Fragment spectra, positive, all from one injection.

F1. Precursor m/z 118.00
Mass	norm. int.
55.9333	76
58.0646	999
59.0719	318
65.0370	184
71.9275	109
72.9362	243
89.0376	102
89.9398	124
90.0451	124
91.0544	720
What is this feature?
Likely inorganic or metal-containing ion. A better scan would help confirm this. Estimated probability 0.78. RT 3.6 min.

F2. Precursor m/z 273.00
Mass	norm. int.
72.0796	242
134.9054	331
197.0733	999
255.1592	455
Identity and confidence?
Likely inorganic or metal-containing ion. A better scan would help confirm this. Estimated probability 0.78. RT 3.5 min.

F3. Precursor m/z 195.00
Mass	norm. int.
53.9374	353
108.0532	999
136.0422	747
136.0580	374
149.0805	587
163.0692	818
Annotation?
Likely inorganic or metal-containing ion. A better scan would help confirm this. Estimated probability 0.78. RT 3.5 min.

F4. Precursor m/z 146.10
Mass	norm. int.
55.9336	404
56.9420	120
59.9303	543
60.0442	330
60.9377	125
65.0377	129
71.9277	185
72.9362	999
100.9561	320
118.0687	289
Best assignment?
Likely inorganic or metal-containing ion. Estimated probability 0.80. RT 3.5 min.

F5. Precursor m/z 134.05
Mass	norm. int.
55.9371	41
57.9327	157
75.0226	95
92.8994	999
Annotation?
Likely inorganic or metal-containing ion. A better scan would help confirm this. Estimated probability 0.78. RT 3.6 min.

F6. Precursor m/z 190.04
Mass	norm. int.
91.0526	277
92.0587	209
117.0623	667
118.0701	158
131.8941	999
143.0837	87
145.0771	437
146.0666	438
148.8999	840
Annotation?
Likely inorganic or metal-containing ion. A better scan would help confirm this. Estimated probability 0.78. RT 3.5 min.

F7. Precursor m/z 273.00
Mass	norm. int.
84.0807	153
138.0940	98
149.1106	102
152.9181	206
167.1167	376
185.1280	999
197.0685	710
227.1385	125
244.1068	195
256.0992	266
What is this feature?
Likely inorganic or metal-containing ion. A better scan would help confirm this. Estimated probability 0.78. RT 3.5 min.

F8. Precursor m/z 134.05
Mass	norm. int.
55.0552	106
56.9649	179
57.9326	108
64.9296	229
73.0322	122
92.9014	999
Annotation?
Likely inorganic or metal-containing ion. A better scan would help confirm this. Estimated probability 0.78. RT 3.5 min.

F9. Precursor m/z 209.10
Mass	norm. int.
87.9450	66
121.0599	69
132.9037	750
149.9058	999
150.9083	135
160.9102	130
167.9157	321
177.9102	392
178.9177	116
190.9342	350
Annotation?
Likely inorganic or metal-containing ion. Estimated probability 0.80. RT 3.5 min.

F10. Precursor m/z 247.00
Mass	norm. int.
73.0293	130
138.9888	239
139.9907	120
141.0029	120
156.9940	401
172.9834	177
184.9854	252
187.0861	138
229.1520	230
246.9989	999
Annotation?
Likely inorganic or metal-containing ion. A better scan would help confirm this. Estimated probability 0.78. RT 3.5 min.

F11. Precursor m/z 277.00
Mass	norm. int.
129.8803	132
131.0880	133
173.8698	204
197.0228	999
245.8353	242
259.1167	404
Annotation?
Likely inorganic or metal-containing ion. A better scan would help confirm this. Estimated probability 0.78. RT 3.6 min.

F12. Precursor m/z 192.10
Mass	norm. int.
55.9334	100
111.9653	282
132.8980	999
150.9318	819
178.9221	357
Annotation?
Likely inorganic or metal-containing ion. A better scan would help confirm this. Estimated probability 0.78. RT 3.6 min.

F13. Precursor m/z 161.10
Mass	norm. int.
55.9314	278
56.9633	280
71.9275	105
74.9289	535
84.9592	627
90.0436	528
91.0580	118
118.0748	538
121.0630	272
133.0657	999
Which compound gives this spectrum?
Likely inorganic or metal-containing ion. A better scan would help confirm this. Estimated probability 0.78. RT 3.5 min.

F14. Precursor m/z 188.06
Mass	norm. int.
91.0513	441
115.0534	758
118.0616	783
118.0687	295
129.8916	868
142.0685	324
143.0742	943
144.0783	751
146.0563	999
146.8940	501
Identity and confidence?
Likely inorganic or metal-containing ion. A better scan would help confirm this. Estimated probability 0.78. RT 3.5 min.

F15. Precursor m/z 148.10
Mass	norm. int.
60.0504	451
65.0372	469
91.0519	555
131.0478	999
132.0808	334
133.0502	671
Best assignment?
Likely inorganic or metal-containing ion. A better scan would help confirm this. Estimated probability 0.74. RT 3.5 min.

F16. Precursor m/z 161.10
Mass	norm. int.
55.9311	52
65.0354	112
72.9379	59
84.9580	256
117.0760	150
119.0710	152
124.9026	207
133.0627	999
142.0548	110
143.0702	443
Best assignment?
Likely inorganic or metal-containing ion. A better scan would help confirm this. Estimated probability 0.78. RT 3.6 min.

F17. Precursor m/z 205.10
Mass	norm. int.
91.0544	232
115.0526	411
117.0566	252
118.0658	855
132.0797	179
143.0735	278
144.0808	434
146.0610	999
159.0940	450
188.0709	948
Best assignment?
Fragments with one fitting formula: 91.0544 C7H7+. Possible markers: 91.0544 (benzyl or tropylium). RT 3.5 min.

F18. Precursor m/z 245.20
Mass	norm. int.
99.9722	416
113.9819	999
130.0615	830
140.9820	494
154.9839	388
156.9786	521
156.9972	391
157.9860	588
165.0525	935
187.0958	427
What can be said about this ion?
Likely inorganic or metal-containing ion. A better scan would help confirm this. Estimated probability 0.78. RT 3.5 min.

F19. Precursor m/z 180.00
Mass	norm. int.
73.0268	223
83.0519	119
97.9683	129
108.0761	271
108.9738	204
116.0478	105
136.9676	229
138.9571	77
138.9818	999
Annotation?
Likely inorganic or metal-containing ion. A better scan would help confirm this. Estimated probability 0.78. RT 3.5 min.

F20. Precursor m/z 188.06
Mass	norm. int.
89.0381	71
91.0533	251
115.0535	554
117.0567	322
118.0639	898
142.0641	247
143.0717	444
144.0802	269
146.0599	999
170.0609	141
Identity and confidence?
Likely inorganic or metal-containing ion. A better scan would help confirm this. Estimated probability 0.78. RT 3.5 min.

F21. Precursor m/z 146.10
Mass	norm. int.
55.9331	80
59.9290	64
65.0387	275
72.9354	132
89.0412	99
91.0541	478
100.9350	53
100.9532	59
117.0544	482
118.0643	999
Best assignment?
Likely inorganic or metal-containing ion. A better scan would help confirm this. Estimated probability 0.78. RT 3.6 min.

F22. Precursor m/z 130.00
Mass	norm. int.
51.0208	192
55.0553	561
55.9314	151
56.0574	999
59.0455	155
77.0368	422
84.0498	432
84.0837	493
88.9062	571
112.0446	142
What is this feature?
Likely inorganic or metal-containing ion. A better scan would help confirm this. Estimated probability 0.78. RT 3.5 min.

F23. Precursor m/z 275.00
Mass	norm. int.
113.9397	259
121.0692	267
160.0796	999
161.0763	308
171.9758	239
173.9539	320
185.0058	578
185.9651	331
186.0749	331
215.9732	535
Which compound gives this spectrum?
Likely inorganic or metal-containing ion. A better scan would help confirm this. Estimated probability 0.78. RT 3.5 min.

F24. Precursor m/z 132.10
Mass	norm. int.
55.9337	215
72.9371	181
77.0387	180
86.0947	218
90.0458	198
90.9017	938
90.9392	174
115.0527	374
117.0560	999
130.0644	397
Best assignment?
No confident match or formula. The spectrum may be mixed. RT 3.6 min.

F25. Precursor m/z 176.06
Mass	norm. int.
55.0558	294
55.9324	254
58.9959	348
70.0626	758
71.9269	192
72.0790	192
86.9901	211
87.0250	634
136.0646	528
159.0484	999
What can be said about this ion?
Likely inorganic or metal-containing ion. A better scan would help confirm this. Estimated probability 0.78. RT 3.5 min.

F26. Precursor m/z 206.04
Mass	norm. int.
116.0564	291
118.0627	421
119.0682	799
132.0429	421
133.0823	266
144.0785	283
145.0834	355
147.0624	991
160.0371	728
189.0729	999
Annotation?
No annotation. RT 3.6 min.

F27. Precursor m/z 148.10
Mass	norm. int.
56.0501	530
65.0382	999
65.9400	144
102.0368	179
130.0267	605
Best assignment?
Likely inorganic or metal-containing ion. A better scan would help confirm this. Estimated probability 0.78. RT 3.6 min.

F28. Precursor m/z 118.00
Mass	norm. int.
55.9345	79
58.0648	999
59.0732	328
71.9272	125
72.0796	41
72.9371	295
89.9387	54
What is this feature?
Likely inorganic or metal-containing ion. Estimated probability 0.80. RT 3.5 min.

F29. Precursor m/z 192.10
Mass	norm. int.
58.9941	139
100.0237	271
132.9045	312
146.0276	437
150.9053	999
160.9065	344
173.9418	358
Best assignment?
Likely inorganic or metal-containing ion. A better scan would help confirm this. Estimated probability 0.78. RT 3.5 min.

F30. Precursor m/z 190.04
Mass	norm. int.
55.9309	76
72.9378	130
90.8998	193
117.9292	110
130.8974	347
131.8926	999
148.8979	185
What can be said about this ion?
Likely inorganic or metal-containing ion. A better scan would help confirm this. Estimated probability 0.78. RT 3.5 min.

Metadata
Source: Mus musculus
Mass spectrometer: ABI Sciex 5600 TripleTOF
This injection: treatment: none (chow diet); material: serum; genotype: wild type; chromatography: Reversed phase; ACQUITY UPLC BEH C18 (100 x 2.1mm,1.7um)
Dataset: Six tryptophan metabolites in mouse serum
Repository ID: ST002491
